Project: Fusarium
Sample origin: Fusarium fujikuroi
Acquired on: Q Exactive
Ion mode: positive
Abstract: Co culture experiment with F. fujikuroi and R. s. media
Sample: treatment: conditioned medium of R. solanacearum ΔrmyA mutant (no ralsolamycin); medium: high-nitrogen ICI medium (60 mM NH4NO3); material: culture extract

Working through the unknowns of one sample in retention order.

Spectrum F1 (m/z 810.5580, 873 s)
57.0710;162 C4H9+
71.0865;381 C5H11+
81.0707;52 C6H9+
85.1020;247 C6H13+
86.0608;483
87.0449;271 C4H7O2+
89.0606;1000 C4H9O2+
95.0863;55 C7H11+
121.0651;103 C8H9O+
133.0865;444 C6H13O3+
135.0809;82 C9H11O+
165.0907;56 C10H13O2+
177.1124;58 C8H17O4+
184.0737;120 C9H12O4+•
247.2056;230 C17H27O+
248.2085;53
264.2679;67 C18H34N+
291.2324;211 C19H31O2+
-> Best ion formula, uncertain: C41H80NO14+. The call may need more than this one scan.

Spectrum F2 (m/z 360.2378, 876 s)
57.0710;393 C4H9+
67.0552;96 C5H7+
71.0502;98 C4H7O+
71.0865;172 C5H11+
87.0449;101 C4H7O2+
95.0865;123 C7H11+
97.1020;120 C7H13+
101.0602;100 C5H9O2+
109.1019;80 C8H13+
111.0446;532 C6H7O2+
115.0757;252 C6H11O2+
117.0550;83 C5H9O3+
129.0552;1000 C6H9O3+
130.0584;88
135.0809;73 C9H11O+
143.0706;131
199.0971;163 C10H15O4+
227.0838;86
-> Ion C18H34NO6+, likely [M+NH4]+ of C18H30O6; structure open.

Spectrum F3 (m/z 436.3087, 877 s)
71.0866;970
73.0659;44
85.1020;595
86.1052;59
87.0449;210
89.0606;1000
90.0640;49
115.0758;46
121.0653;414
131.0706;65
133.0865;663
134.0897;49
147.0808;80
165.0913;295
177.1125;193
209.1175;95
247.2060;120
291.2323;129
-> Formula candidates: C22H46NO5S+ (84% of fragment height). Under C22H46NO5S+: assigned ions: 291.2323 C19H31O2+, 209.1175 C12H17O3+, 165.0913 C10H13O2+, 147.0808 C10H11O+, 131.0706 C6H11O3+, 121.0653 C8H9O+, 115.0758 C6H11O2+, 87.0449 C4H7O2+, 85.1020 C6H13+, 73.0659 C4H9O+, 71.0866 C5H11+. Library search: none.

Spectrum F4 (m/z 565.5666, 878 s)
73.0658;63 C4H9O+
87.0448;52 C4H7O2+
89.0605;150
105.0704;79 C8H9+
133.0866;76
135.0212;176
135.0808;101 C9H11O+
227.0833;267
229.0806;66
281.2954;184 C18H37N2+
282.2787;1000 C18H36NO+
283.2824;196
299.3061;238 C18H39N2O+
309.3266;228 C20H41N2+
310.3102;944 C20H40NO+
311.3140;224
327.3371;245 C20H43N2O+
328.3418;53
-> Likely N-[2-(hexadecanoylamino)ethyl]octadecanamide, CCCCCCCCCCCCCCCCCC(=O)NCCNC(=O)CCCCCCCCCCCCCCC or a close isomer (C36H72N2O2, [M+H]+).
Chance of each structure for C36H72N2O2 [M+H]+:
  N-[2-(hexadecanoylamino)ethyl]octadecanamide, CCCCCCCCCCCCCCCCCC(=O)NCCNC(=O)CCCCCCCCCCCCCCC, p=0.71
  none of these, p=0.29

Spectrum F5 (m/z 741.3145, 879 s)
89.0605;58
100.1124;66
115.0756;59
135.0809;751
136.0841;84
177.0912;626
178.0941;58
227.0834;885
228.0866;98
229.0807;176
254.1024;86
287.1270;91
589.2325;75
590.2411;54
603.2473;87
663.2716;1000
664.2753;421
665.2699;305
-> Precursor loses C6H6 to 663.2716. Low-mass fragments fit 100.1124 C6H14N+, 89.0605 C4H9O2+. No confident formula. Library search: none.

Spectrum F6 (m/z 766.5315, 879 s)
57.0710;205 C4H9+
71.0866;495 C5H11+
81.0708;126 C6H9+
85.1020;297 C6H13+
87.0449;227 C4H7O2+
89.0606;1000 C4H9O2+
95.0864;138 C7H11+
109.1019;94 C8H13+
119.0857;94 C9H11+
121.0653;119 C8H9O+
133.0864;506 C6H13O3+
135.0811;229 C9H11O+
167.0258;93
227.0835;120
247.2056;260 C17H27O+
291.2318;261 C19H31O2+
341.3053;329 C21H41O3+
627.5351;175
-> Tentatively CCCCCCCCCc1ccc(OCCOCCOCCOCCOCCOCCOCCOCCOCCOCCOCCOCCO)cc1 or a related isomer (C39H72O13, [M+NH4]+). Likely class: Phenol ethers.
Chance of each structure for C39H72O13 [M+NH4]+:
  CCCCCCCCCc1ccc(OCCOCCOCCOCCOCCOCCOCCOCCOCCOCCOCCOCCO)cc1, p=0.34
  CCCCCCC(C)(C)c1ccc(OCCOCCOCCOCCOCCOCCOCCOCCOCCOCCOCCOCCO)cc1, p=0.10
  CCC(C)CCC(CC)c1ccc(OCCOCCOCCOCCOCCOCCOCCOCCOCCOCCOCCOCCO)cc1, p=0.06
  CCCCC(CCCC)c1ccc(OCCOCCOCCOCCOCCOCCOCCOCCOCCOCCOCCOCCO)cc1, p=0.03
  none of these, p=0.47

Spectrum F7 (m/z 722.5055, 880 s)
57.0711;184 C4H9+
71.0866;402 C5H11+
85.1020;160 C6H13+
87.0449;248 C4H7O2+
89.0606;1000 C4H9O2+
95.0863;85 C7H11+
100.1129;105
115.0758;134 C6H11O2+
121.0653;99 C8H9O+
133.0865;426 C6H13O3+
135.0808;143 C9H11O+
147.0806;105 C10H11O+
177.1126;113 C8H17O4+
227.0838;159
247.2056;223 C17H27O+
291.2326;227 C19H31O2+
579.5372;124
580.5367;92
-> Tentatively CCCCCCCCCc1ccc(OCCOCCOCCOCCOCCOCCOCCOCCOCCOCCOCCO)cc1 or a related isomer (C37H68O12, [M+NH4]+). Likely class: Phenol ethers.
Chance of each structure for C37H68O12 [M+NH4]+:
  CCCCCCCCCc1ccc(OCCOCCOCCOCCOCCOCCOCCOCCOCCOCCOCCO)cc1, p=0.37
  CCCCCCC(C)(C)c1ccc(OCCOCCOCCOCCOCCOCCOCCOCCOCCOCCOCCO)cc1, p=0.11
  CCC(C)CCC(CC)c1ccc(OCCOCCOCCOCCOCCOCCOCCOCCOCCOCCOCCO)cc1, p=0.06
  none of these, p=0.46

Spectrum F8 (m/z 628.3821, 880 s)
57.0710;81 C4H9+
71.0867;99 C5H11+
85.1019;112 C6H13+
89.0605;162
90.0921;88 C4H12NO+
100.1128;65 C6H14N+
105.0705;60 C8H9+
133.0860;58
135.0810;55 C9H11O+
175.1117;135 C12H15O+
227.0831;69
361.1571;67
498.3181;44
540.3664;1000 C31H51NNaO5+ loss of C3H4O3
541.3734;320
542.3710;55
626.3997;67
628.3821;423 precursor
-> Best ion formula, uncertain: C34H55NNaO8+. This ion alone may not settle the call.

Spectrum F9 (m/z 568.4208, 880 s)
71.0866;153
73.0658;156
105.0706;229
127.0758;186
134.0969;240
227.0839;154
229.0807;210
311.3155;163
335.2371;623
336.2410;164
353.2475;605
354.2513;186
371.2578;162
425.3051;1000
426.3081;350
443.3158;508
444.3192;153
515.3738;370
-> Ion formula C32H58NO7+; adduct and structure open. Some main peaks are unassigned, so the spectrum may be mixed.

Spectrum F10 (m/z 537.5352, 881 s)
57.0703;38
59.0495;30
71.0858;60 C5H11+
85.1011;50 C6H13+
89.0605;34
100.1128;45 C6H14N+
135.0810;47 C9H11O+
245.1538;35
281.2954;225 C18H37N2+
282.2789;1000 C18H36NO+
283.2827;192
299.3059;232 C18H39N2O+
300.3098;45
337.2536;37
355.2633;513
356.2665;105
403.1904;96
404.1941;26
-> Tentatively N-[2-(hexadecanoylamino)ethyl]hexadecanamide, CCCCCCCCCCCCCCCC(=O)NCCNC(=O)CCCCCCCCCCCCCCC or a related isomer (C34H68N2O2, [M+H]+). Likely class: Fatty Acyls.
Chance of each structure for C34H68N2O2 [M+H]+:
  N-[2-(hexadecanoylamino)ethyl]hexadecanamide, CCCCCCCCCCCCCCCC(=O)NCCNC(=O)CCCCCCCCCCCCCCC, p=0.61
  none of these, p=0.39

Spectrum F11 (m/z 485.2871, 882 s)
57.0710;50 C4H9+
71.0867;77 C5H11+
73.0657;40 C4H9O+
89.0605;112
95.0862;45 C7H11+
100.1129;244
105.0702;52 C8H9+
109.1020;36
115.0759;73 C6H11O2+
121.0651;39
133.0863;49
145.0499;60 C6H9O4+
355.2632;50
370.2815;96
397.2717;1000 C24H38NaO3+ loss of C3H4O3
398.2747;303
399.2769;38
427.2800;65
-> Best ion formula, uncertain: C27H42NaO6+. Likely class: Steroids and steroid derivatives. This ion alone may not settle the call.

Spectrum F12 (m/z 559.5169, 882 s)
73.0293;50 C3H5O2+
73.0658;96 C4H9O+
81.0708;18 C6H9+
83.0865;19 C6H11+
87.0447;43 C4H7O2+
89.0605;67
95.0864;20 C7H11+
100.1129;122 C6H14N+
101.0604;67 C5H9O2+
115.0392;22
115.0759;35 C6H11O2+
117.0551;42
121.0651;22 C8H9O+
135.0809;81 C9H11O+
180.0661;20
186.2219;322 C12H28N+
417.3367;35
559.5174;1000 precursor
-> Best ion formula, uncertain: C34H68N2NaO2+. This ion alone may not settle the call.

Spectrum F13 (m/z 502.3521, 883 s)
71.0864;228 C5H11+
73.0295;385 C3H5O2+
76.0403;344 C2H6NO2+
89.0606;720
90.0926;148 C4H12NO+
100.1129;250 C6H14N+
115.0758;252 C6H11O2+
133.0864;352
196.0608;512 C9H10NO4+
319.2425;246
337.2531;1000 C24H33O+
338.2553;220
355.2632;671 C24H35O2+
356.2671;161
412.2845;636 C26H38NO3+ loss of C4H10O2
413.2872;195
430.2956;709 C26H40NO4+ loss of C4H8O
431.2985;174
-> Best ion formula, uncertain: C30H48NO5+. Likely class: Steroids and steroid derivatives.

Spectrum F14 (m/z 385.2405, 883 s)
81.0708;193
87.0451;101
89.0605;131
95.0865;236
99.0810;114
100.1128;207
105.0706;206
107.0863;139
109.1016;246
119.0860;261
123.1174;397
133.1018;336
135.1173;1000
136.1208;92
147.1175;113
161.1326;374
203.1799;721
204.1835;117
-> Low-mass fragments fit 161.1326 C12H17+, 147.1175 C11H15+, 135.1173 C10H15+, 133.1018 C10H13+, 123.1174 C9H15+, 119.0860 C9H11+, 109.1016 C8H13+, 107.0863 C8H11+, 105.0706 C8H9+, 100.1128 C6H14N+, 95.0865 C7H11+, 89.0605 C4H9O2+, 87.0451 C4H7O2+, 81.0708 C6H9+. No confident formula. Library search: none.

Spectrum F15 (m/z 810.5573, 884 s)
57.0710;111 C4H9+
71.0866;355 C5H11+
85.1020;195 C6H13+
86.0609;78
87.0449;224 C4H7O2+
89.0606;1000 C4H9O2+
90.0642;38
121.0654;71 C8H9O+
131.0711;50 C6H11O3+
133.0864;439 C6H13O3+
147.0805;76 C10H11O+
149.0962;41 C10H13O+
165.0909;60 C10H13O2+
177.1124;67 C8H17O4+
247.2057;270 C17H27O+
248.2093;60
291.2321;235 C19H31O2+
292.2357;36
-> Tentatively CCCCCCCCCc1ccc(OCCOCCOCCOCCOCCOCCOCCOCCOCCOCCOCCOCCOCCO)cc1 or a related isomer (C41H76O14, [M+NH4]+).
Chance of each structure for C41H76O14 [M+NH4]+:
  CCCCCCCCCc1ccc(OCCOCCOCCOCCOCCOCCOCCOCCOCCOCCOCCOCCOCCO)cc1, p=0.23
  CCCCCCC(C)(C)c1ccc(OCCOCCOCCOCCOCCOCCOCCOCCOCCOCCOCCOCCOCCO)cc1, p=0.05
  CCC(C)CCC(CC)c1ccc(OCCOCCOCCOCCOCCOCCOCCOCCOCCOCCOCCOCCOCCO)cc1, p=0.05
  CCCCCC(C)(CC)c1ccc(OCCOCCOCCOCCOCCOCCOCCOCCOCCOCCOCCOCCOCCO)cc1, p=0.03
  none of these, p=0.64

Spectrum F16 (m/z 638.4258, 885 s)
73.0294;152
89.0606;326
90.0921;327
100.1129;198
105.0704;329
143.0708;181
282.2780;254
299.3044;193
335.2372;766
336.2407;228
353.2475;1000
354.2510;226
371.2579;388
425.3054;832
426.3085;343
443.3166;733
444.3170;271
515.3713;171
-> Low-mass fragments fit 105.0704 C8H9+, 100.1129 C6H14N+, 90.0921 C4H12NO+, 89.0606 C4H9O2+, 73.0294 C3H5O2+. Commonly read as 89.0606 (polyethylene glycol unit), though other structures fit. No confident formula. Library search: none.

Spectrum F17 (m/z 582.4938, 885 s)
57.0710;400 C4H9+
59.0502;145 C3H7O+
71.0866;489 C5H11+
73.0294;112 C3H5O2+
73.0659;180 C4H9O+
85.1020;373 C6H13+
87.0448;126 C4H7O2+
89.0606;1000
90.0923;168
100.1128;127
105.0707;94 C8H9+
115.0757;151 C6H11O2+
131.1070;88 C7H15O2+
133.0862;147
186.2224;92 C12H28N+
282.2783;173
353.2474;100
524.3349;715
-> Tentatively CCCCCCCCCCCCCCCCCOCCOCCOCCOCCOCCOCCOCCO or a related isomer (C31H64O8, [M+NH4]+). Likely class: Organooxygen compounds.
Chance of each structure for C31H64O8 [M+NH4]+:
  CCCCCCCCCCCCCCCCCOCCOCCOCCOCCOCCOCCOCCO, p=0.17
  CCCCCCCCCCCCCCOCC(C)OCC(C)OCC(C)OCCOCCOCCOCCO, p=0.08
  CCCCCCCCCCCCCCCOCC(C)OCC(C)OCCOCCOCCOCCOCCO, p=0.07
  none of these, p=0.68

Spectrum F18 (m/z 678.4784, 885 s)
57.0710;160 C4H9+
71.0866;387 C5H11+
87.0449;170 C4H7O2+
89.0606;1000 C4H9O2+
115.0758;178 C6H11O2+
133.0865;566 C6H13O3+
135.0810;351 C9H11O+
209.1171;158 C12H17O3+
213.0914;142 C14H13O2+
227.0837;289
247.2060;252 C17H27O+
287.1279;288 C17H19O4+
291.2322;266 C19H31O2+
305.0940;192
551.3309;138
663.2719;716
664.2756;312
665.2725;222
-> Tentatively CCCCCCCCCc1ccc(OCCOCCOCCOCCOCCOCCOCCOCCOCCOCCO)cc1 or a related isomer (C35H64O11, [M+NH4]+).
Chance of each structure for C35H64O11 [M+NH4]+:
  CCCCCCCCCc1ccc(OCCOCCOCCOCCOCCOCCOCCOCCOCCOCCO)cc1, p=0.16
  CCCCCCCCCc1ccccc1OCCOCCOCCOCCOCCOCCOCCOCCOCCOCCO, p=0.03
  none of these, p=0.81

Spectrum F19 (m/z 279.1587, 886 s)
57.0710;158 C4H9+
58.0743;11
149.0235;1000 C8H5O3+
150.0268;98
163.1118;15
167.0338;23
219.1744;147
220.1777;29
-> Tentatively Dibutyl phthalate, CCCCOC(=O)c1ccccc1C(=O)OCCCC or a related isomer (C16H22O4, [M+H]+). Likely class: Benzene and substituted derivatives.
Chance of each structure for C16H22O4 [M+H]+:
  Dibutyl phthalate, CCCCOC(=O)c1ccccc1C(=O)OCCCC, p=0.55
  Diisobutyl phthalate, CC(C)COC(=O)c1ccccc1C(=O)OCC(C)C, p=0.11
  none of these, p=0.34

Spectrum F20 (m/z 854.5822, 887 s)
71.0866;385 C5H11+
85.1020;214 C6H13+
86.0607;181
87.0448;258 C4H7O2+
89.0605;1000 C4H9O2+
115.0392;65 C5H7O3+
121.0654;133 C8H9O+
133.0866;447 C6H13O3+
135.0805;137 C9H11O+
147.0807;73 C10H11O+
149.0967;67 C10H13O+
165.0913;44 C10H13O2+
173.0965;55 C12H13O+
177.1124;55 C8H17O4+
184.0735;140 C9H12O4+•
227.0835;60
247.2058;197 C17H27O+
291.2326;261 C19H31O2+
-> Tentatively CCCCCCCCCc1ccc(OCCOCCOCCOCCOCCOCCOCCOCCOCCOCCOCCOCCOCCOCCO)cc1 or a related isomer (C43H80O15, [M+NH4]+).
Chance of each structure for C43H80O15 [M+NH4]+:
  CCCCCCCCCc1ccc(OCCOCCOCCOCCOCCOCCOCCOCCOCCOCCOCCOCCOCCOCCO)cc1, p=0.33
  CCC(C)CCC(CC)c1ccc(OCCOCCOCCOCCOCCOCCOCCOCCOCCOCCOCCOCCOCCOCCO)cc1, p=0.06
  CCCCCCC(C)(C)c1ccc(OCCOCCOCCOCCOCCOCCOCCOCCOCCOCCOCCOCCOCCOCCO)cc1, p=0.04
  none of these, p=0.57

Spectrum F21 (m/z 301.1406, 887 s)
71.0865;96 C5H11+
81.0706;70 C6H9+
87.0449;33 C4H7O2+
89.0606;410
95.0862;62 C7H11+
97.0652;34 C6H9O+
101.0604;33 C5H9O2+
102.0921;34
105.0704;84 C8H9+
109.1017;75 C8H13+
120.0811;36
123.1175;33 C9H15+
133.0863;172
245.0781;104 C12H14NaO4+ loss of C4H8
261.1239;161
283.1752;34
299.1642;98
301.1412;1000 precursor
-> Best ion formula, uncertain: C16H22NaO4+. This scan alone may not settle the call.

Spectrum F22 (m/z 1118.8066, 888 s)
127.0756;34
317.2252;42
335.2368;361 C24H31O+
336.2406;76
353.2476;499 C24H33O2+
354.2512;116
371.2583;177 C24H35O3+
372.2586;30
373.2745;25
425.3050;1000 C28H41O3+
426.3083;297
443.3154;496 C28H43O4+
444.3181;161
497.3628;74 C32H49O4+
515.3735;657 C32H51O5+
516.3770;154
538.9452;20
573.3728;78
-> Ion C64H112NO14+, likely [2M+NH4]+ of C32H54O7; structure open. This ion alone may not settle the call.

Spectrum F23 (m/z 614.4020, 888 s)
57.0711;50 C4H9+
59.0502;43 C3H7O+
60.0566;34
71.0866;62 C5H11+
73.0659;33 C4H9O+
85.1020;44 C6H13+
87.0449;159 C4H7O2+
89.0605;156
100.1127;40 C6H14N+
115.0758;33 C6H11O2+
121.0653;96 C8H9O+
133.0865;33
134.0972;31 C9H12N+
167.0256;67
227.0842;40
227.2009;113 C14H27O2+
542.3455;75 C30H49NNaO6+ loss of C4H8O
614.4029;1000 precursor
-> Ion C34H57NNaO7+, likely [M+Na]+ of C34H57NO7; structure open. This ion alone may not settle the call.

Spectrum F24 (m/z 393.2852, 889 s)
57.0712;18
71.0866;34
105.0706;20
149.0235;224 C8H5O3+
150.0270;45
167.0341;17
376.2595;1000 C21H34N3O3+ loss of NH3
377.2625;256
378.2657;28
-> Best ion formula, uncertain: C21H37N4O3+.
Chance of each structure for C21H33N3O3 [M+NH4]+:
  CC(C)(C)C(=O)Nc1cc(NC(=O)C(C)(C)C)cc(NC(=O)C(C)(C)C)c1, p=0.25
  none of these, p=0.75

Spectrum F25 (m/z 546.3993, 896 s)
57.0711;116 C4H9+
71.0866;375 C5H11+
73.0295;256 C3H5O2+
86.0611;98
87.0450;196 C4H7O2+
89.0606;1000
100.1128;169
105.0711;85 C8H9+
115.0756;144 C6H11O2+
121.0653;227 C8H9O+
133.0865;603
147.0807;83 C10H11O+
165.0137;82
165.0915;169 C10H13O2+
177.1132;122
209.1189;88 C12H17O3+
247.2065;183 C17H27O+
291.2318;276 C19H31O2+
-> Tentatively CCCCCCCCCc1ccc(OCCOCCOCCOCCOCCOCCOCCO)cc1 or a related isomer (C29H52O8, [M+NH4]+).
Chance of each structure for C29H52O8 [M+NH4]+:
  CCCCCCCCCc1ccc(OCCOCCOCCOCCOCCOCCOCCO)cc1, p=0.41
  CCCCCCC(C)(C)c1ccc(OCCOCCOCCOCCOCCOCCOCCO)cc1, p=0.06
  CCC(C)CCC(CC)c1ccc(OCCOCCOCCOCCOCCOCCOCCO)cc1, p=0.05
  CC(C)CCCCCCc1ccc(OCCOCCOCCOCCOCCOCCOCCO)cc1, p=0.03
  none of these, p=0.45
